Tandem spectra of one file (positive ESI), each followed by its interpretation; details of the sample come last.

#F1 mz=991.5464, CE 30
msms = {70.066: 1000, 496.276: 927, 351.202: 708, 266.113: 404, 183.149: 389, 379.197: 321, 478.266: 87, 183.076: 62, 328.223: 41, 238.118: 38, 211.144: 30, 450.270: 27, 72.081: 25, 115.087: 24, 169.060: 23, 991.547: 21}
Likely formula C23H37N5O7 ([2M+H]+, ion C46H75N10O14+). Another ion of the same compound would help confirm this.

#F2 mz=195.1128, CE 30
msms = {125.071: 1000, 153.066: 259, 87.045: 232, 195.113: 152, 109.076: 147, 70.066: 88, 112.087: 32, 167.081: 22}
Mass differences fit C3H6 to 153.066. Likely formula C10H14N2O2 ([M+H]+, ion C10H15N2O2+).
Chance of each structure for C10H14N2O2 [M+H]+: O=C1C2CCCN2C(=O)C2CCCN12, p=0.47 | C=CCC1NC(=O)C2CCCN2C1=O, p=0.15 | 3,6-bis(prop-2-enyl)piperazine-2,5-dione, C=CCC1NC(=O)C(CC=C)NC1=O, p=0.06 | not listed, p=0.32

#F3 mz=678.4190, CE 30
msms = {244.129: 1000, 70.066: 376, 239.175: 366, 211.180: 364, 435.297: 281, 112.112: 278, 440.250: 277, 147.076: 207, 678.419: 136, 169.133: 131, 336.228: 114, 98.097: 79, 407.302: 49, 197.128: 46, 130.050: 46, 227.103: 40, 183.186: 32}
Assigned ions: 440.250 C20H34N5O6+, 244.129 C10H18N3O4+, 239.175 C13H23N2O2+, 211.180 C12H23N2O+, 112.112 C7H14N+, 70.066 C4H8N+. Tentative composition C33H56N7O8+.

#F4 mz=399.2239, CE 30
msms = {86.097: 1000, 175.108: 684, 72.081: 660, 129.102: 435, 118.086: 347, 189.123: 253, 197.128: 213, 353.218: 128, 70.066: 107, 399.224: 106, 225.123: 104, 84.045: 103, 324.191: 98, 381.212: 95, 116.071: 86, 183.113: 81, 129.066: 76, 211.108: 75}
Mass differences fit CH2O2 to 353.218. Peaks explained: 175.108 C7H15N2O3+, 129.102 C6H13N2O+, 86.097 C5H12N+, 72.081 C4H10N+. Likely formula C18H30N4O6 ([M+H]+, ion C18H31N4O6+). Likely class: Polypeptides.
Chance of each structure for C18H30N4O6 [M+H]+: CCC(C)C(NC(=O)C1CCC(=O)N1)C(=O)NCC(=O)NC(C(=O)O)C(C)C (in silico), p=0.13 | CC(C)CC(NC(=O)C1CCC(=O)N1)C(=O)NCC(=O)NC(C(=O)O)C(C)C (in silico), p=0.05 | not listed, p=0.82

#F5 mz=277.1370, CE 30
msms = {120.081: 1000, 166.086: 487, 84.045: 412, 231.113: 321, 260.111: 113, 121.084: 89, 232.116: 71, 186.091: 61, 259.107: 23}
Mass differences fit NH3 to 260.111. Tentative composition C14H18N3O3+. The selected precursor is its M+1 isotope peak.

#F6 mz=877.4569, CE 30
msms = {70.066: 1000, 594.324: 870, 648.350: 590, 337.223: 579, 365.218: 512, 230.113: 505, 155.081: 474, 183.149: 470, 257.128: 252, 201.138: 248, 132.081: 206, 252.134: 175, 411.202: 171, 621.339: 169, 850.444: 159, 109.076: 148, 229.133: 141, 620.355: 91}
Fragment formulas: 594.324 C27H44N7O8+, 230.113 C9H16N3O4+, 70.066 C4H8N+. Likely formula C43H60N10O10 ([M+H]+, ion C43H61N10O10+).

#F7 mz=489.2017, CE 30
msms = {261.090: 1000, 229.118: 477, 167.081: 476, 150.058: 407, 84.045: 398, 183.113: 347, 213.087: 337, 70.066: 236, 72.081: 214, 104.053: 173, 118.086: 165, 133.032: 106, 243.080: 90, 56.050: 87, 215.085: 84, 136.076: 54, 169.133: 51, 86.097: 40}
Fragments with one fitting formula: 167.081 C8H11N2O2+, 118.086 C5H12NO2+, 84.045 C4H6NO+. Commonly read as 84.045 (glutamate or glutamine fragment), though other structures fit. Formula candidates: C20H33N4O8S+ 0.09.

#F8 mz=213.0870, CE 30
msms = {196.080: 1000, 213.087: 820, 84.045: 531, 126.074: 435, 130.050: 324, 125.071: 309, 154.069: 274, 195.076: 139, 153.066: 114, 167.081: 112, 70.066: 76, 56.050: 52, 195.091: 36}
Mass differences fit H2O to 195.076, CH2O2 to 167.081, C2H4O2 to 153.066, C5H7NO3 to 84.045. Tentative composition C9H13N2O4+.

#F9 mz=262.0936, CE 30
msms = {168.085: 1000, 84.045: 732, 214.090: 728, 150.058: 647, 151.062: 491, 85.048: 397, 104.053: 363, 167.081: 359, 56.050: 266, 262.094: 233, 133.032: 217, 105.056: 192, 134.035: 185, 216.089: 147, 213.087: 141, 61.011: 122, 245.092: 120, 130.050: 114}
Mass differences fit CH2O2 to 216.089, CH4S to 214.090. [M+H]+ of C10H16N2O4S; probably PyroGlu-Met, CSCCC(NC(=O)C1CCC(=O)N1)C(=O)O or a near isomer. Likely class: Carboxylic acids and derivatives. The selected precursor is its M+1 isotope peak.

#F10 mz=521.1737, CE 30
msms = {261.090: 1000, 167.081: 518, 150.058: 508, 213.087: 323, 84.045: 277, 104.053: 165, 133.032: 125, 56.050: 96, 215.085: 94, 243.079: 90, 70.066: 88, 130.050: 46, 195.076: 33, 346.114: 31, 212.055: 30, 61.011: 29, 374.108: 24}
Fragment formulas: 213.087 C9H13N2O4+, 167.081 C8H11N2O2+, 150.058 C5H12NO2S+. Tentative composition C20H33N4O8S2+.

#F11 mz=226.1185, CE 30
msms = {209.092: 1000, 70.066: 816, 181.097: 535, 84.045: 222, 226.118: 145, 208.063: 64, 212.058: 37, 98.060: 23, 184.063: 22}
Mass differences fit NH3 to 209.092, CH3NO to 181.097. Likely formula C10H15N3O3 ([M+H]+, ion C10H16N3O3+). Likely class: Carboxylic acids and derivatives.
Chance of each structure for C10H15N3O3 [M+H]+: NC(=O)CCC1NC(=O)C2CCCN2C1=O (in silico), p=0.20 | NC(=O)C1CCC(=O)N2CCCC2C(=O)N1, p=0.04 | NC(=O)C1CCCN1C(=O)C1CCC(=O)N1, p=0.03 | not listed, p=0.73

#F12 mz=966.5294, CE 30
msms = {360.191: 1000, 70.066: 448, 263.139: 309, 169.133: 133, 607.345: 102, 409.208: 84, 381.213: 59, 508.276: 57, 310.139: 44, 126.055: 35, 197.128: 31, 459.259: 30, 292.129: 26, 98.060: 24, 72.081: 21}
Fragment formulas: 360.191 C19H26N3O4+, 263.139 C14H19N2O3+, 70.066 C4H8N+. Likely formula C48H71N9O12 ([M+H]+, ion C48H72N9O12+).

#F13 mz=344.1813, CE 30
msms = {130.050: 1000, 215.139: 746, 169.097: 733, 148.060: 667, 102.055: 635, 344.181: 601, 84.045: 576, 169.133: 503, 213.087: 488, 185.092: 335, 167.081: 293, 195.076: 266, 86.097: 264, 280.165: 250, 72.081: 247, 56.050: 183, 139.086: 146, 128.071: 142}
Mass differences fit CH2O2 + H2O to 280.165, C5H7NO3 to 215.139. Likely formula C15H25N3O6 ([M+H]+, ion C15H26N3O6+). Likely class: Carboxylic acids and derivatives.

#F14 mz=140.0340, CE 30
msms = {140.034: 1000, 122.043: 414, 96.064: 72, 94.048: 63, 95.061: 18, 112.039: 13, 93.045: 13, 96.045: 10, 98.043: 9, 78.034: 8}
The ion is C6H6NO3+.

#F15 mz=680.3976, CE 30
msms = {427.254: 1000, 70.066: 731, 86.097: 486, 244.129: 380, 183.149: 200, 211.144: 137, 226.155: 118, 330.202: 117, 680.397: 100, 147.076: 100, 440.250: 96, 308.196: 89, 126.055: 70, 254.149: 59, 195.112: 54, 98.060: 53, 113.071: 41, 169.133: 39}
Tentative composition C32H54N7O9+.

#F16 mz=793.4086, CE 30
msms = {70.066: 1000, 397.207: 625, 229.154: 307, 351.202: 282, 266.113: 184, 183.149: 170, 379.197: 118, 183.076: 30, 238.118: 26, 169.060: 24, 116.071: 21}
Tentative composition C36H57N8O12+. Another ion of the same compound would help confirm this.

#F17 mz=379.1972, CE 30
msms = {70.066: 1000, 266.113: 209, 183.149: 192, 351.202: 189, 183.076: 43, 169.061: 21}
Mass differences fit CO to 351.202. Tentative composition C18H27N4O5+. Another ion of the same compound would help confirm this.

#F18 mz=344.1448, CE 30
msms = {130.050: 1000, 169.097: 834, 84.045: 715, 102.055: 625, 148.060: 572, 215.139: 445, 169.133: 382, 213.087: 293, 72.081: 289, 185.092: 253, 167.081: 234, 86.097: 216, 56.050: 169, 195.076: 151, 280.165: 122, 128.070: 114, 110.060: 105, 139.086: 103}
Fragments with one fitting formula: 130.050 C5H8NO3+, 102.055 C4H8NO2+, 84.045 C4H6NO+. Commonly read as 84.045 (glutamate or glutamine fragment), though other structures fit. Formula candidates: C14H22N3O7+ 0.88. If right, neutral C14H21N3O7, [M+H]+.

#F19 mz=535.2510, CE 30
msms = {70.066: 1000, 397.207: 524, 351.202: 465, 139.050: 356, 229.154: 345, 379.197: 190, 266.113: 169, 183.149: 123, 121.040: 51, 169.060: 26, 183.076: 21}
Fragments with one fitting formula: 139.050 C6H7N2O2+, 70.066 C4H8N+. Commonly read as 70.066 (proline immonium), though other structures fit. Formula candidates: C24H35N6O8+ 0.13.

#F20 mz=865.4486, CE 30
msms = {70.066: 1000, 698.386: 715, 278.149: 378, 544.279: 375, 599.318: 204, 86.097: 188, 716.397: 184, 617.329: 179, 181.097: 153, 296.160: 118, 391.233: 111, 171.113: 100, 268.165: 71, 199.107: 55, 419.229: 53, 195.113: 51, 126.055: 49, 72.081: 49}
Tentative composition C40H65N8O11S+.

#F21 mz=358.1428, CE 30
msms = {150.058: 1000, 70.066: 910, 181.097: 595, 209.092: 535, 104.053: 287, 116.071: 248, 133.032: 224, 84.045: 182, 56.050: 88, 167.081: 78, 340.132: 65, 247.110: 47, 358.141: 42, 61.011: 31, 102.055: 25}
Likely formula C15H23N3O5S ([M+H]+, ion C15H24N3O5S+).
Chance of each structure: Glu-Pro-Met, CSCCC(NC(=O)C1CCCN1C(=O)C(N)CCC(=O)O)C(=O)O as [M+H-H2O]+, p=0.12 | CSCCC(NC(=O)C1CCCN1C(=O)C1CCC(=O)N1)C(=O)O as [M+H]+ (in silico), p=0.12 | not listed, p=0.76

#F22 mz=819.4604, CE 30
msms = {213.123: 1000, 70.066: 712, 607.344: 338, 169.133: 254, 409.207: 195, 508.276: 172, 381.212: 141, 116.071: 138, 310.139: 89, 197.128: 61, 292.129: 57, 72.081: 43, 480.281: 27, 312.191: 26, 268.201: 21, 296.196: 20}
Fragments with one fitting formula: 116.071 C5H10NO2+, 70.066 C4H8N+. Commonly read as 70.066 (proline immonium), though other structures fit.

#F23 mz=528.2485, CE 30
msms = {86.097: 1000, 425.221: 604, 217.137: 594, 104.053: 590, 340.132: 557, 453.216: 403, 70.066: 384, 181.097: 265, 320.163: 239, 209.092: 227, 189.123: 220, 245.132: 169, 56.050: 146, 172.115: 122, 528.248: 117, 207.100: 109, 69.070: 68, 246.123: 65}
Mass differences fit C2H5NO2 to 453.216. Fragments with one fitting formula: 86.097 C5H12N+. Commonly read as 86.097 (leucine or isoleucine immonium), though other structures fit.

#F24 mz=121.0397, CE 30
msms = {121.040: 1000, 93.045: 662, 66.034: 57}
Mass differences fit CO to 93.045. The ion is C6H5N2O+.
Chance of each structure for C6H4N2O [M+H]+: 2-formylpyrrole-1-carbonitrile, N#Cn1cccc1C=O, p=0.04 | pyrrolo[1,2-a]imidazol-5-one, O=C1C=Cc2nccn21, p=0.04 | 5-formyl-1H-pyrrole-2-carbonitrile, N#Cc1ccc(C=O)[nH]1, p=0.04 | not listed, p=0.88

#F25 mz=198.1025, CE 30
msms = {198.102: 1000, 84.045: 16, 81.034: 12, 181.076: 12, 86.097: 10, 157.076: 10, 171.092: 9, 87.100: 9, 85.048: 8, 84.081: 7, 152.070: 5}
Mass differences fit NH3 to 181.076, HCN to 171.092. Tentative composition C12H12N3+.
